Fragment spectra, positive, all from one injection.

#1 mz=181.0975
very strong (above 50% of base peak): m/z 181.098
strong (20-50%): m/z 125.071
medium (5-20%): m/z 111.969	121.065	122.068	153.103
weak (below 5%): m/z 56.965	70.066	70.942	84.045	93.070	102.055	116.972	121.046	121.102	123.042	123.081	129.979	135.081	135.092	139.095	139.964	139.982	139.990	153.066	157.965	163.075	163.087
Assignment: Best ion formula, uncertain: C9H13N2O2+. A better scan would help confirm this. tR 1.1 min.
Assigned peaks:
  m/z 70.066 C4H8N+
  m/z 84.045 C4H6NO+
  m/z 93.070 C7H9+
  m/z 102.055 C4H8NO2+
  m/z 121.065 C8H9O+
  m/z 123.081 C8H11O+
  m/z 125.071 C6H9N2O+
  m/z 135.092 C8H11N2+
  m/z 153.066 C7H9N2O2+
  m/z 153.103 C8H13N2O+
  m/z 163.087 C9H11N2O+
  m/z 181.098 C9H13N2O2+ (precursor)

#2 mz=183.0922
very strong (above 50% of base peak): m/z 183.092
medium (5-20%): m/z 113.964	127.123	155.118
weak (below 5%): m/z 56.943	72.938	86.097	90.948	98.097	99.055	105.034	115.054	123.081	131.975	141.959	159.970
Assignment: Reads as inorganic or metal-containing ion. A better scan would help confirm this. tR 1.8 min.

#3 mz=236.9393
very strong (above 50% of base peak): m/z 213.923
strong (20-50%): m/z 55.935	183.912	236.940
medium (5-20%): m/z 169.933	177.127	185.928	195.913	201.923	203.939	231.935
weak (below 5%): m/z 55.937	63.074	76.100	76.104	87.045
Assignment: Reads as inorganic or metal-containing ion. tR 2.4 min.

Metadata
Source given for the study: AH 48
Acquired on: Q Exactive
Project: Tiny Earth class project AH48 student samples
Tags: Tiny Earth, AH 48, student experiment
